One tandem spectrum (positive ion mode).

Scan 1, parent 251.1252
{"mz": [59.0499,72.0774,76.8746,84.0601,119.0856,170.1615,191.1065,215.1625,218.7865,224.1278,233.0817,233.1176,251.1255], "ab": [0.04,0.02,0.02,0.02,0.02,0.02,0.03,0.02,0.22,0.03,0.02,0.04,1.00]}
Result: Best ion formula, uncertain: C12H20NaO4+. Another ion of the same compound would help confirm this. Eluted at 3.4 min.

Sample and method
Source given for the study: Synechococcus and Environmental
Instrument: Q-Exactive HF
Preparation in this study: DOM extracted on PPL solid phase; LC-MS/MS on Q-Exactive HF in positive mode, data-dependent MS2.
Method: Q-Exactive HF, positive mode, MS2
Dataset: InterLab DOM Comparison Lab 8 - Raw and mzML files
Tags: InterLab DOM Samples
